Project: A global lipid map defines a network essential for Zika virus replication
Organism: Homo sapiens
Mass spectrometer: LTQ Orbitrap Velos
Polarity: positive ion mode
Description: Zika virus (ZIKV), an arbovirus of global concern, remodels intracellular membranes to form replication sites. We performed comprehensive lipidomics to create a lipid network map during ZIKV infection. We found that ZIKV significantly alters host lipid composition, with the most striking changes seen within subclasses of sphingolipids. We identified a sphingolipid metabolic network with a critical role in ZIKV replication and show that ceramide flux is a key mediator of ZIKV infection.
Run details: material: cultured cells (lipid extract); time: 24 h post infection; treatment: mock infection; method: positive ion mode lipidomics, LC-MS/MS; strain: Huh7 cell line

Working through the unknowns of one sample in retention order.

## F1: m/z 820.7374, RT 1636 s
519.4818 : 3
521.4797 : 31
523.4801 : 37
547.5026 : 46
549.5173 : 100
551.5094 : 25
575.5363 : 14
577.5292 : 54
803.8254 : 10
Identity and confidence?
Ion formula probably C51H98NO6+.

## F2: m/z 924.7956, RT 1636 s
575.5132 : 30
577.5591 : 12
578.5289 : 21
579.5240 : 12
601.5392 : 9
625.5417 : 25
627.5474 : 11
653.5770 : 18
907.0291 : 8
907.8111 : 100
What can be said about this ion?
Ion formula probably C59H106NO6+. A better scan would help confirm this.

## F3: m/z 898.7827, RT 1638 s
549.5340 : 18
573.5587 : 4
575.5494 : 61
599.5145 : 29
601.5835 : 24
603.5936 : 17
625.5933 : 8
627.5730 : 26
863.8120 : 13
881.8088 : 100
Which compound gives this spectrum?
Ion formula probably C57H104NO6+.

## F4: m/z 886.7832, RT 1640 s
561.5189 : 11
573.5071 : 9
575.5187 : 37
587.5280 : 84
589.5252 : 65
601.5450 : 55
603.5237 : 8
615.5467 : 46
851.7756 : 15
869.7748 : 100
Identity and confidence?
The ion is C56H104NO6+.

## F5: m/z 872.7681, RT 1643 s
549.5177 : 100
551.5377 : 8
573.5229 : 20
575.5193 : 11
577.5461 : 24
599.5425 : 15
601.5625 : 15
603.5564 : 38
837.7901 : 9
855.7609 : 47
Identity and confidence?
Ion formula probably C55H102NO6+.

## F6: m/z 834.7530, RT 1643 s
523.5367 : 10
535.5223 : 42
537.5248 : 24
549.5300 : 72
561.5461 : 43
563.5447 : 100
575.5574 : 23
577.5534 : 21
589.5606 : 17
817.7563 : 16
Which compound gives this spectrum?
Ion formula probably C52H100NO6+.

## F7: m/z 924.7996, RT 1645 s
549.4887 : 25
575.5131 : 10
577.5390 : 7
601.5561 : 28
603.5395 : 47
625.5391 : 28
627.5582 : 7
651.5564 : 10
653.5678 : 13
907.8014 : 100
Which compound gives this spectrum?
The ion is C59H106NO6+. Likely class: Glycerolipids. A better scan would help confirm this. Confidence 0.96.
Fragment ions: 549.4887: C35H65O4+ | 601.5561: C40H73O3+ | 625.5391: C38H73O6+ | 651.5564: C40H75O6+ | 907.8014: C59H105NO5+•

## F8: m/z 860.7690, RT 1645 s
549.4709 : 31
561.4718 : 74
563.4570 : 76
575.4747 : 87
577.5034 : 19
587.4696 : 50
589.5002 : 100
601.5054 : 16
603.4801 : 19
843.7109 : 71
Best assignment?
Ion formula probably C54H102NO6+. Some main peaks are unassigned, so the spectrum may be mixed.

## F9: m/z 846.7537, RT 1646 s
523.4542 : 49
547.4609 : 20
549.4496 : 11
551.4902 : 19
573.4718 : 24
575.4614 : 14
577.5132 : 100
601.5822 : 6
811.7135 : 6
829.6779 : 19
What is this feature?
The ion is C53H100NO6+. A better scan would help confirm this. Some main peaks are unassigned, so the spectrum may be mixed.

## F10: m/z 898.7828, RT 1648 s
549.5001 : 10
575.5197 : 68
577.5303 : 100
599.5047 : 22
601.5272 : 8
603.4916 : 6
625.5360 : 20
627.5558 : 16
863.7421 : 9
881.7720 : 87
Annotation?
Ion formula probably C57H104NO6+.

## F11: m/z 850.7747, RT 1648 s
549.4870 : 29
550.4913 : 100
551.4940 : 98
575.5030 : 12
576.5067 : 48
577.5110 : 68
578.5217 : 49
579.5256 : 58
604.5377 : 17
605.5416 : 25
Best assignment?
The ion is C53H102NO6+. What was isolated is the M+2 isotope of that ion.

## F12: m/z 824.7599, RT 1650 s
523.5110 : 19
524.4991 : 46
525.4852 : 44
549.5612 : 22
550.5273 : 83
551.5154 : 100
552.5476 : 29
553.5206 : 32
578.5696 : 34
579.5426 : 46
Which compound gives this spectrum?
Ion formula probably C51H100NO6+. What was isolated is the M+2 isotope of that ion.

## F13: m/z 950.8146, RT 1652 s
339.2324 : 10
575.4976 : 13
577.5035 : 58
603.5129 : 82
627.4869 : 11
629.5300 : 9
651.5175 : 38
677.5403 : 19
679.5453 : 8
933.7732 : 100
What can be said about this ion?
The ion is C61H108NO6+.

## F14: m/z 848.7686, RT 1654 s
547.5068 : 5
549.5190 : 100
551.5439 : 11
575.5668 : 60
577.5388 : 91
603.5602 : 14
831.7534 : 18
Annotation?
The ion is C53H102NO6+. A better scan would help confirm this.

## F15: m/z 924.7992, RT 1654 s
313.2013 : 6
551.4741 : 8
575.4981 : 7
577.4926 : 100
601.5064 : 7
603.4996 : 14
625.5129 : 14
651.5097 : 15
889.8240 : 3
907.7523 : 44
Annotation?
Ion formula probably C59H106NO6+.

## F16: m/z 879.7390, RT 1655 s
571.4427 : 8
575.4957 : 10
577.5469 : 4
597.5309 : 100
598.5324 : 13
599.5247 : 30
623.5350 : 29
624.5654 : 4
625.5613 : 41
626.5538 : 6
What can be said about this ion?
The ion is C55H100NaO6+. A better scan would help confirm this.

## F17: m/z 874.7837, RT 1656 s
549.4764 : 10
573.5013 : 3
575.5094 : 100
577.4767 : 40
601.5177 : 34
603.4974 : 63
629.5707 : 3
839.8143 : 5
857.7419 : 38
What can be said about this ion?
The ion is C55H104NO6+. A better scan would help confirm this.

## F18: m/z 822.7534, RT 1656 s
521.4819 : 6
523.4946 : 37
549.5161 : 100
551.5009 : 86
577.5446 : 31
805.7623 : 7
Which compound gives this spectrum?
The ion is C51H100NO6+.

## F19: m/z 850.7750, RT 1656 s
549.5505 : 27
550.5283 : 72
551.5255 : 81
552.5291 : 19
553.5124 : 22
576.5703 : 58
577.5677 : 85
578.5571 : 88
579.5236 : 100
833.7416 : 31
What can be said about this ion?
The ion is C53H102NO6+. What was isolated is the M+2 isotope of that ion.

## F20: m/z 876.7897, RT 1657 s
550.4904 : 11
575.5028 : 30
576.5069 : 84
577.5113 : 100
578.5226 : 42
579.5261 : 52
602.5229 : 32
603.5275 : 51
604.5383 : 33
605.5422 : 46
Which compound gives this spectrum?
Ion formula probably C55H104NO6+. What was isolated is the M+2 isotope of that ion.

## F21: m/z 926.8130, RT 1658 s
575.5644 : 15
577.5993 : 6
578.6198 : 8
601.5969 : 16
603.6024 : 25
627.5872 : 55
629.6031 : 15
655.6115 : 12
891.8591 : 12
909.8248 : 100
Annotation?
The ion is C59H108NO6+. A better scan would help confirm this.

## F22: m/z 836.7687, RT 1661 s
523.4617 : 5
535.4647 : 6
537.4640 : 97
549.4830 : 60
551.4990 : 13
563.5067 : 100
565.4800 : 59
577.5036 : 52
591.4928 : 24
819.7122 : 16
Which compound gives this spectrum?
The ion is C52H102NO6+.

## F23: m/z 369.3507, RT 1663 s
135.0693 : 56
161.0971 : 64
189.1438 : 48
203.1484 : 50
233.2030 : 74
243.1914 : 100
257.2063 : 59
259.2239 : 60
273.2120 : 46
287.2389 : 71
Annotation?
The ion is C27H45+. A better scan would help confirm this. Some main peaks are unassigned, so the spectrum may be mixed.

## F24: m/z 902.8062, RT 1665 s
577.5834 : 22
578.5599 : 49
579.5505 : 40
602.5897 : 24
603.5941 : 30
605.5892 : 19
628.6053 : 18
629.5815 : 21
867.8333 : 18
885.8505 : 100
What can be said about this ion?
The ion is C57H106NO6+. What was isolated is the M+2 isotope of that ion.

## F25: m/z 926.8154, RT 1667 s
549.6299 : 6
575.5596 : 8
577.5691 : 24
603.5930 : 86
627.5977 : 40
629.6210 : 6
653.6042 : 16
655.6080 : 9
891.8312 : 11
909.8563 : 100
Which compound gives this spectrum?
Ion formula probably C59H108NO6+.

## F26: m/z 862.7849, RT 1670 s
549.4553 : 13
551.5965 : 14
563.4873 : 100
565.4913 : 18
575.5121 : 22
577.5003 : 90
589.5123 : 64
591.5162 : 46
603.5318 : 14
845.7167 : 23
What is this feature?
The ion is C54H104NO6+.

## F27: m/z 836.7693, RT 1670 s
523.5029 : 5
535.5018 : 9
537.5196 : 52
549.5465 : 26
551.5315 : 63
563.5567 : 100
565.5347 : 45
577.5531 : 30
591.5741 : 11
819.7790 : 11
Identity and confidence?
Ion formula probably C52H102NO6+.

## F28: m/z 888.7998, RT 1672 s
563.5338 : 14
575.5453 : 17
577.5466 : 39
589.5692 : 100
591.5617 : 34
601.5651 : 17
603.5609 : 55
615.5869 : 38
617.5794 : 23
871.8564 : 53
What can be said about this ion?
The ion is C56H106NO6+. A better scan would help confirm this.

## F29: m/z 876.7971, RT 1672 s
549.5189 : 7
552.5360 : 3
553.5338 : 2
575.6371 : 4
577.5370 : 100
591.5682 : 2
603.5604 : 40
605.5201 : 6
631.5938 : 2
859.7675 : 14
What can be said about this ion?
The ion is C55H106NO6+. A better scan would help confirm this.

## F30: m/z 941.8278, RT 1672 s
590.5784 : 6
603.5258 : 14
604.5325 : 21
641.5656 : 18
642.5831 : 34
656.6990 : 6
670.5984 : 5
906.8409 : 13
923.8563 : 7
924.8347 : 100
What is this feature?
Ion formula probably C59H109N2O6+. Another ion of the same compound would help confirm this. Some main peaks are unassigned, so the spectrum may be mixed.

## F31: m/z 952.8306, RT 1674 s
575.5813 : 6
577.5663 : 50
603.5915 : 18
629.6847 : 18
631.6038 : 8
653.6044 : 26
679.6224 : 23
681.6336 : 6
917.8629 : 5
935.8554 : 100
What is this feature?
The ion is C61H110NO6+. A better scan would help confirm this.

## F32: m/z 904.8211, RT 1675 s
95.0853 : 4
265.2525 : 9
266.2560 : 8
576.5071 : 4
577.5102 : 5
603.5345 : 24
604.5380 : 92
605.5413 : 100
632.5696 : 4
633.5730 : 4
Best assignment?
The ion is C57H108NO6+. What was isolated is the M+2 isotope of that ion.

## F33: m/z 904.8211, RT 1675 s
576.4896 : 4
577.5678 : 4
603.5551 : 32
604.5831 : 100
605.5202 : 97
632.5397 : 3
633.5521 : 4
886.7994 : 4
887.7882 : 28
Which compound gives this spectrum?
Ion formula probably C57H108NO6+. What was isolated is the M+2 isotope of that ion.

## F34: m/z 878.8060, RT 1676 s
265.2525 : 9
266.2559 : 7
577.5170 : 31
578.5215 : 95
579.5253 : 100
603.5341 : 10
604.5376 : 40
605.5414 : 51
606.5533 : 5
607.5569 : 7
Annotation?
The ion is C55H106NO6+. What was isolated is the M+2 isotope of that ion.
